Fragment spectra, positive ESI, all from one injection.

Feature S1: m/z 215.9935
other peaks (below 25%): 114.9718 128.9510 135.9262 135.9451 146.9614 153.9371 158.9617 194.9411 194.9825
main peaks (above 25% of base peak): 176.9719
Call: Likely inorganic or metal-containing ion. Retention 782 s.

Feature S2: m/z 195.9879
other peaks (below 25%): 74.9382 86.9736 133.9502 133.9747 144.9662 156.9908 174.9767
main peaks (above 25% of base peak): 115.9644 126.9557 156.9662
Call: Likely inorganic or metal-containing ion. Retention 757 s.

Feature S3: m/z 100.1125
other peaks (below 25%): 51.9111 57.0455 58.0658 [C3H8N+] 60.0767 83.0245 90.0419
main peaks (above 25% of base peak): 55.0550 [C4H7+] 83.0861 [C6H11+] 100.1126 [C6H14N+ (precursor)]
Call: Ion formula probably C6H14N+. Class: Organonitrogen compounds. Retention 761 s.

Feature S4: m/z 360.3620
other peaks (below 25%): 58.0659 91.0546 106.0503 240.2687 [C16H34N+] 242.2835
main peaks (above 25% of base peak): 119.0858 [C9H11+] 360.3624 [C25H46N+ (precursor)]
Call: [M]+ of C25H46N; a weak lead is (4-ethylphenyl)methyl-dimethyl-tetradecylazanium, CCCCCCCCCCCCCC[N+](C)(C)Cc1ccc(CC)cc1 or something close to it. Retention 776 s.
Structure candidates for C25H46N [M]+, most likely first: (4-ethylphenyl)methyl-dimethyl-tetradecylazanium, CCCCCCCCCCCCCC[N+](C)(C)Cc1ccc(CC)cc1, p=0.53; something else, p=0.47

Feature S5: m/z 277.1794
other peaks (below 25%): 57.0706 [C4H9+] 81.0704 93.0704 121.1015 [C9H13+] 135.1170 [C10H15+] 159.1169 171.1380 [C10H19O2+] 179.1066 [C11H15O2+]
main peaks (above 25% of base peak): 235.1693 [C15H23O2+] 277.1798 [C17H25O3+ (precursor)]
Call: Ion C17H25O3+, likely [M+H]+ of C17H24O3; structure open. Retention 732 s.
Structure candidates for C17H24O3 [M+H]+, most likely first: (2,6-ditert-butyl-4-formylphenyl) acetate, CC(=O)Oc1c(C(C)(C)C)cc(C=O)cc1C(C)(C)C, p=0.38; (2,4-ditert-butyl-6-formylphenyl) acetate, CC(=O)Oc1c(C=O)cc(C(C)(C)C)cc1C(C)(C)C, p=0.05; (3,6-ditert-butyl-2-formylphenyl) acetate, CC(=O)Oc1c(C(C)(C)C)ccc(C(C)(C)C)c1C=O, p=0.03; CC(=O)OC=C1C=C(C(C)(C)C)C(=O)C(C(C)(C)C)=C1, p=0.03; something else, p=0.51

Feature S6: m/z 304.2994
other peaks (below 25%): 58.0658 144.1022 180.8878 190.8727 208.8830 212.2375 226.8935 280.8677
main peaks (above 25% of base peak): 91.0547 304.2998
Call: [M]+ of C21H38N: Benzododecinium, CCCCCCCCCCCC[N+](C)(C)Cc1ccccc1, or an isomer much like it. Retention 709 s.

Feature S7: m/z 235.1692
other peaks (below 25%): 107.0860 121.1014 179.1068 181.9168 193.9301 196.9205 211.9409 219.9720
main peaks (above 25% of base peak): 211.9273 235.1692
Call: Ion formula probably C15H23O2+. The call may need more than this one scan. Retention 784 s.

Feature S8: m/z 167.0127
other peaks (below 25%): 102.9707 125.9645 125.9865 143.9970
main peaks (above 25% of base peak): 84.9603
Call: Likely inorganic or metal-containing ion. Retention 720 s.

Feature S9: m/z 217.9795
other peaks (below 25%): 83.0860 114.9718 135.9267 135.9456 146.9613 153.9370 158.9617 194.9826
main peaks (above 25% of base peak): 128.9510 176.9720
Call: Likely inorganic or metal-containing ion. Retention 780 s.

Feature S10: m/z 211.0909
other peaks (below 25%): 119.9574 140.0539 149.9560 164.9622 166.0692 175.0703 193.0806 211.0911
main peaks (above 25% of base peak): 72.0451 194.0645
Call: Neutral losses: NH3 to 194.0645, 2 H2O to 175.0703. Small ions: 72.0451 C3H6NO+. Retention 694 s.

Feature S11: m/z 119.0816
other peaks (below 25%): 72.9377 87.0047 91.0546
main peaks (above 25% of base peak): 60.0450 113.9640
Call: Ion formula probably C4H11N2O2+. Much of the strong signal is not assigned to this ion. Retention 760 s.

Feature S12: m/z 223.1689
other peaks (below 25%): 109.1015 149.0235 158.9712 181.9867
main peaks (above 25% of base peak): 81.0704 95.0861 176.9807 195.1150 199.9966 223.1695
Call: Ion formula C14H23O2+; adduct and structure open. Much of the strong signal is not assigned to this ion. Retention 722 s.

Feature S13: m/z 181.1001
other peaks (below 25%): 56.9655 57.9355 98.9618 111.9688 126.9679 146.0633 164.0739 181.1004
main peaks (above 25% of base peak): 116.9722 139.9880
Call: Ion formula probably C6H17N2O2S+. The call may need more than this one scan. Much of the strong signal is not assigned to this ion. Retention 769 s.

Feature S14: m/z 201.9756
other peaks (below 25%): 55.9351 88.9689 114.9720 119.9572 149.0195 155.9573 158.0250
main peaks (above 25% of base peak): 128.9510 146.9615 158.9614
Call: Likely inorganic or metal-containing ion. Retention 693 s.

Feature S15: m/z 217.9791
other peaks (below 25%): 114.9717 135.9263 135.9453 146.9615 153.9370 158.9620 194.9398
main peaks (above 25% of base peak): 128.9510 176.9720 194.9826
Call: Likely inorganic or metal-containing ion. Retention 747 s.

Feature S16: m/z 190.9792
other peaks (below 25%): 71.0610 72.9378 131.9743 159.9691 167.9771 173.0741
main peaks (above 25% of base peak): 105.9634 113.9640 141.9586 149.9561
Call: Likely inorganic or metal-containing ion. Retention 697 s.

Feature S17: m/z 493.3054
other peaks (below 25%): 67.0877 143.0129 219.1507 [C13H19N2O+] 256.1750 357.1805 [C20H25N2O4+] 396.2406 444.4355 474.9151
main peaks (above 25% of base peak): 72.0814 [C4H10N+] 493.3062 [C30H41N2O4+ (precursor)]
Call: Ion formula probably C30H41N2O4+. A better scan would help confirm this. Retention 723 s.

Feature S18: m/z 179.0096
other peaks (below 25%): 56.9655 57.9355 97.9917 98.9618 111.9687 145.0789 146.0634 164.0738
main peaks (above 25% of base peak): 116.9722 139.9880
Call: Likely inorganic or metal-containing ion. Retention 705 s.

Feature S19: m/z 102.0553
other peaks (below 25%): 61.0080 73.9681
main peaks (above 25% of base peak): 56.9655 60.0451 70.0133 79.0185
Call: Ion formula C4H8NO2+; adduct and structure open. Much of the strong signal is not assigned to this ion. Retention 765 s.

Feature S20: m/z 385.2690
other peaks (below 25%): 81.0704 [C6H9+] 83.0610 [C4H7N2+] 101.0714 [C4H9N2O+] 102.0553 [C4H8NO2+] 368.2417 385.2701 [C20H37N2O5+ (precursor)]
main peaks (above 25% of base peak): 84.0449 [C4H6NO+] 129.0660 [C5H9N2O2+] 130.0500 [C5H8NO3+] 147.0764 [C5H11N2O3+]
Call: Ion C20H37N2O5+, likely [M+H]+ of C20H36N2O5; structure open. Class: Carboxylic acids and derivatives. Retention 688 s.
Structure candidates for C20H36N2O5 [M+H]+, most likely first: CCCCC(=O)CCCCCCCCCC(=O)NC(CCC(N)=O)C(=O)O (in silico), p=0.07; something else, p=0.93

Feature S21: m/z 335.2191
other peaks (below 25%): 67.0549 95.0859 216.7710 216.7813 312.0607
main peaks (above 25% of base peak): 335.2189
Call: Ion formula probably C18H32NaO4+. A better scan would help confirm this. Retention 757 s.

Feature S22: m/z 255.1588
other peaks (below 25%): 57.0706 [C4H9+] 95.0860 [C7H11+] 109.1015 [C8H13+] 139.0754 [C8H11O2+] 149.1326 [C11H17+] 151.1483 [C11H19+] 213.9229 237.1479 255.1592 [C14H23O4+ (precursor)]
main peaks (above 25% of base peak): 195.1381 [C12H19O2+]
Call: Ion C14H23O4+, likely [M+H]+ of C14H22O4; structure open. Retention 705 s.

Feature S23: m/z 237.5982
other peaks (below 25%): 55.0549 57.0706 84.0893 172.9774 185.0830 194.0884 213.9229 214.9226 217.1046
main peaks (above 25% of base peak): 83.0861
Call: Unassigned. Retention 780 s.

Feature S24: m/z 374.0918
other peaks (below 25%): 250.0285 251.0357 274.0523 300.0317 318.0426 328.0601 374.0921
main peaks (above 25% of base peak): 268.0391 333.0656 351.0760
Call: Not annotated. Retention 734 s.

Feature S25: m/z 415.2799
other peaks (below 25%): 101.0713 [C4H9N2O+] 286.2375 [C16H32NO3+] 287.2217 [C16H31O4+]
main peaks (above 25% of base peak): 83.0609 [C4H7N2+] 84.0450 [C4H6NO+] 129.0661 [C5H9N2O2+] 130.0501 [C5H8NO3+] 147.0765 [C5H11N2O3+] 268.2270 [C16H30NO2+] 379.2597 [C21H35N2O4+]
Call: [M+H]+ of C21H38N2O6; probably NC(=O)CCC(NC(=O)CCCCCCCCCCCCCCC(=O)O)C(=O)O or a near isomer. Class: Carboxylic acids and derivatives. Retention 731 s.
Structure candidates for C21H38N2O6 [M+H]+, most likely first: NC(=O)CCC(NC(=O)CCCCCCCCCCCCCCC(=O)O)C(=O)O, p=0.80; something else, p=0.20

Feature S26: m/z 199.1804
other peaks (below 25%): 106.9924 115.9645 116.9621 125.0027 158.0033 158.1537 [C9H20NO+] 176.0134
main peaks (above 25% of base peak): 74.0971 [C4H12N+] 100.0762 [C5H10NO+] 199.1805 [C11H23N2O+ (precursor)]
Call: Ion formula probably C11H23N2O+. Retention 737 s.
Structure candidates for C11H22N2O [M+H]+, most likely first: 3-cyclohexyl-1,1-diethylurea, CCN(CC)C(=O)NC1CCCCC1, p=0.38; something else, p=0.62

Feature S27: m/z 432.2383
other peaks (below 25%): 93.1293 121.0651 [C8H9O+] 303.9100 387.1804 [C22H27O6+] 388.1831 388.3022
main peaks (above 25% of base peak): 105.0703 [C8H9+]
Call: Ion formula probably C24H34NO6+. Retention 732 s.

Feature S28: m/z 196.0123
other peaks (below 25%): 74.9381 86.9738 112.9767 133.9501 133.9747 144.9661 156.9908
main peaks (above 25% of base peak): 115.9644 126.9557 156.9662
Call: Likely inorganic or metal-containing ion. Retention 757 s.

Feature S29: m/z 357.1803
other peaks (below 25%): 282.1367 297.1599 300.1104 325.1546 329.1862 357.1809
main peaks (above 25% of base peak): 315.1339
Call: Neutral losses: C3H6 to 315.1339, C2H4O2 to 297.1599. Formula candidates: C20H25N2O4+ (92% of fragment height). The first would be C20H24N2O4 as [M+H]+. Under C20H25N2O4+: fragments: 315.1339 C17H19N2O4+, 297.1599 C18H21N2O2+. Retention 730 s.

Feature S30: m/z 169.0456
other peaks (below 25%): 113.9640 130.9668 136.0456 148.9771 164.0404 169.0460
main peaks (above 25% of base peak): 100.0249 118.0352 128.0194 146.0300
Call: Probably not a sample metabolite as such: magnesium adduct ion, MgC5H9N2O3+. A better scan would help confirm this. Retention 770 s.

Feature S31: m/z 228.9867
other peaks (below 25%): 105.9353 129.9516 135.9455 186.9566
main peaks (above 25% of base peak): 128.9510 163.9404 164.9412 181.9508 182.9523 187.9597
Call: Likely inorganic or metal-containing ion. Retention 695 s.

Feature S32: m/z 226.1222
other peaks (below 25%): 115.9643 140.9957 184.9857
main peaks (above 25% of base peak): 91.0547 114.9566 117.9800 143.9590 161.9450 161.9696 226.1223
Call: Ion formula C15H16NO+; adduct and structure open. Much of the strong signal is not assigned to this ion. Retention 740 s.

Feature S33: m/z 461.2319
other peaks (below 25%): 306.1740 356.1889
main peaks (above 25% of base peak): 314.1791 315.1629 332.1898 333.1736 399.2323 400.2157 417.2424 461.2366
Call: Neutral losses: CO2 to 417.2424, C5H7NO3 to 332.1898. Formula candidates: C21H37N2O7S+ (95% of fragment height). Retention 728 s.

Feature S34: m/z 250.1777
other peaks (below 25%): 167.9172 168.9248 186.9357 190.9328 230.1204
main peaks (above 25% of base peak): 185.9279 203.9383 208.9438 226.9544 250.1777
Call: Likely inorganic or metal-containing ion. Retention 720 s.

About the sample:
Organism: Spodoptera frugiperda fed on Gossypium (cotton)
MS platform: Q Exactive
Preparation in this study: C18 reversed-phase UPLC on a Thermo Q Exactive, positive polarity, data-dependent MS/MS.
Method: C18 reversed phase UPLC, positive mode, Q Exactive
Material: larval midgut content
Title: Massive Cotton pos gutcontent faeces
Repository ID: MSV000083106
